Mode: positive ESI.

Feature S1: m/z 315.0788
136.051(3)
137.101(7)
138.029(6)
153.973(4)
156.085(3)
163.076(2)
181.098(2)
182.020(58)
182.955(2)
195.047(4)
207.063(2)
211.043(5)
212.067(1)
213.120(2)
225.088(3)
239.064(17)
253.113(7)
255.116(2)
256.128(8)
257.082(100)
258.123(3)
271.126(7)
Composition C10H16N2NaO8+; not identified further. This scan alone may not settle the call. Much of the strong signal is not assigned to this ion. Eluted at 2.4 min.

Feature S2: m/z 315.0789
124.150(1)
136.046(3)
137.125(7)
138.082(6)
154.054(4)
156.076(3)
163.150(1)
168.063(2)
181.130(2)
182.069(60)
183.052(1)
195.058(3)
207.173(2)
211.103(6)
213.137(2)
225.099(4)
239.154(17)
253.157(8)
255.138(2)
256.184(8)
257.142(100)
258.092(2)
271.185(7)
Tentative composition C10H16N2NaO8+. This scan alone may not settle the call. Much of the strong signal is not assigned to this ion. Eluted at 2.4 min.

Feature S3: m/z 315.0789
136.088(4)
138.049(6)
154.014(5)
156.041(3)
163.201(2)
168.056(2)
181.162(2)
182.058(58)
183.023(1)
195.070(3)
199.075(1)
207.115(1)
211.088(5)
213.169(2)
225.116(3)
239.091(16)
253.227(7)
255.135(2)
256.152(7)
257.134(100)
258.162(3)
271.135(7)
Tentative composition C10H16N2NaO8+. This scan alone may not settle the call. Much of the strong signal is not assigned to this ion. Eluted at 2.4 min.

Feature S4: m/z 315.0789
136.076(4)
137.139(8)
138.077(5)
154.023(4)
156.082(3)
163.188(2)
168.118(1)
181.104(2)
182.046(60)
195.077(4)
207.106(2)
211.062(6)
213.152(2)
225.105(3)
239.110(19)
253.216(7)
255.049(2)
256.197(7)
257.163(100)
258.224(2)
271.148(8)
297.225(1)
Tentative composition C10H16N2NaO8+. This scan alone may not settle the call. Much of the strong signal is not assigned to this ion. Eluted at 2.4 min.

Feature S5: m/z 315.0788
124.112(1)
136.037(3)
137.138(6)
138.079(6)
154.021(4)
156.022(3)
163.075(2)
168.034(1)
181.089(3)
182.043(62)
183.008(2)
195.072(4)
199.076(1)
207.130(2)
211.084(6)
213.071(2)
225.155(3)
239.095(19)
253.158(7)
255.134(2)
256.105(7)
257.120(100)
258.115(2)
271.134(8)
Tentative composition C10H16N2NaO8+. This scan alone may not settle the call. Much of the strong signal is not assigned to this ion. Eluted at 2.5 min.

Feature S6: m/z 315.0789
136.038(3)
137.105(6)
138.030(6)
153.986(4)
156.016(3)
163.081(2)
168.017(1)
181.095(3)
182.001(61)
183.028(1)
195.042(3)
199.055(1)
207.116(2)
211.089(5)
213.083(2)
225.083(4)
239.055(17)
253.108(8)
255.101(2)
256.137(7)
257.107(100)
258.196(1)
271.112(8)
Tentative composition C10H16N2NaO8+. This scan alone may not settle the call. Much of the strong signal is not assigned to this ion. Eluted at 2.5 min.

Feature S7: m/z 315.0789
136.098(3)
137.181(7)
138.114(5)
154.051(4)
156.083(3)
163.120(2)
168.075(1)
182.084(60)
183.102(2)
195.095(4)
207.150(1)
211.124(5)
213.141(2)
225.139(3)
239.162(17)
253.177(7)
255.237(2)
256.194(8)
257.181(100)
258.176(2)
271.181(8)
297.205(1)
Tentative composition C10H16N2NaO8+. This scan alone may not settle the call. Much of the strong signal is not assigned to this ion. Eluted at 2.5 min.

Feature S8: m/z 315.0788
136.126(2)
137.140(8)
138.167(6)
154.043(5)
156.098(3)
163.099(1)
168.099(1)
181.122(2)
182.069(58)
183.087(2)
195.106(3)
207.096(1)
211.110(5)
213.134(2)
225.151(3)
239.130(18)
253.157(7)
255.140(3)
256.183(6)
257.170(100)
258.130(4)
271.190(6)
Tentative composition C10H16N2NaO8+. This scan alone may not settle the call. Much of the strong signal is not assigned to this ion. Eluted at 2.5 min.

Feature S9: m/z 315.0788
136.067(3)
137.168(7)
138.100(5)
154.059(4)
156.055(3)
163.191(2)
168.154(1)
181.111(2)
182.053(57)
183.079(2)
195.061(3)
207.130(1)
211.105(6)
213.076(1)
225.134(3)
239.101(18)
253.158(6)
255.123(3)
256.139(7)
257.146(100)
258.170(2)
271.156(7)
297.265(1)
Tentative composition C10H16N2NaO8+. This scan alone may not settle the call. Much of the strong signal is not assigned to this ion. Eluted at 2.5 min.

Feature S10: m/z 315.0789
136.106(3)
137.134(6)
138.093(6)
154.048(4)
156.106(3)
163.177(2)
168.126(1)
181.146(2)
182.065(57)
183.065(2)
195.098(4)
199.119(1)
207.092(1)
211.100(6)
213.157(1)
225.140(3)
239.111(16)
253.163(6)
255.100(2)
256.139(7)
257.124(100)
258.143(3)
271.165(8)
Tentative composition C10H16N2NaO8+. This scan alone may not settle the call. Much of the strong signal is not assigned to this ion. Eluted at 2.5 min.

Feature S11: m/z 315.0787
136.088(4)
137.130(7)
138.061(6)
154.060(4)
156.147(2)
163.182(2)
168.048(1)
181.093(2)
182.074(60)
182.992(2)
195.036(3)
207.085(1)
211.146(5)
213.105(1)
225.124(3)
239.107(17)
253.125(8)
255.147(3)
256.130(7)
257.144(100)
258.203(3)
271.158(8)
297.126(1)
Tentative composition C10H16N2NaO8+. This scan alone may not settle the call. Much of the strong signal is not assigned to this ion. Eluted at 2.5 min.

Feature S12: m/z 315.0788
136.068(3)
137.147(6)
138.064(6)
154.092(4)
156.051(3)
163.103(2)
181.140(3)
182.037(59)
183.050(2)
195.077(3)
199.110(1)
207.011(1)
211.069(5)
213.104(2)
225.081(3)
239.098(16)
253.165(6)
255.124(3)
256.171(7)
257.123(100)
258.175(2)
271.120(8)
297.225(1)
Tentative composition C10H16N2NaO8+. This scan alone may not settle the call. Much of the strong signal is not assigned to this ion. Eluted at 2.6 min.

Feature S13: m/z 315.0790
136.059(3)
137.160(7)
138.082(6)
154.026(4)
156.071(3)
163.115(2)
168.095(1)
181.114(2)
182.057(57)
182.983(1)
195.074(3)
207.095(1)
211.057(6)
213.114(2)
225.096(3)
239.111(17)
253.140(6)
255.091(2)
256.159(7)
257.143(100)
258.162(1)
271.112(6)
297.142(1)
Tentative composition C10H16N2NaO8+. This scan alone may not settle the call. Much of the strong signal is not assigned to this ion. Eluted at 2.6 min.

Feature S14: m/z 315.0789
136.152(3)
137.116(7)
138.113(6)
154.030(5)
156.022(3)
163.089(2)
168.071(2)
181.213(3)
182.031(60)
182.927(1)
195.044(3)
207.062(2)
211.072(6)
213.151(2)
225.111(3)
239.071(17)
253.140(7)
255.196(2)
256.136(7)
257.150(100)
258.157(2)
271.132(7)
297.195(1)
Tentative composition C10H16N2NaO8+. This scan alone may not settle the call. Much of the strong signal is not assigned to this ion. Eluted at 2.6 min.

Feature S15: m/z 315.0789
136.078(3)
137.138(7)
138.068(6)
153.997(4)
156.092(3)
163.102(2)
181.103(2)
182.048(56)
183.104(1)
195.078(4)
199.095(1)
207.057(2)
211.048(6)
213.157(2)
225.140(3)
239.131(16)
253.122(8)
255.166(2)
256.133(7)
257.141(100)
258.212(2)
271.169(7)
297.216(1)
Tentative composition C10H16N2NaO8+. This scan alone may not settle the call. Much of the strong signal is not assigned to this ion. Eluted at 2.6 min.

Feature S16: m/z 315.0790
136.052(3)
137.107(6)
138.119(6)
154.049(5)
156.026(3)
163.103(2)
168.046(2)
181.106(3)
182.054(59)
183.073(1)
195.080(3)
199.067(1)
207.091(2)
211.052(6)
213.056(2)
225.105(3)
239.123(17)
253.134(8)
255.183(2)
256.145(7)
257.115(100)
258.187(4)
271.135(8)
Tentative composition C10H16N2NaO8+. This scan alone may not settle the call. Much of the strong signal is not assigned to this ion. Eluted at 2.6 min.

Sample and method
Acquired on: LTQ Orbitrap Velos (Thermo Scientific)
Run type: pooled QC
Project: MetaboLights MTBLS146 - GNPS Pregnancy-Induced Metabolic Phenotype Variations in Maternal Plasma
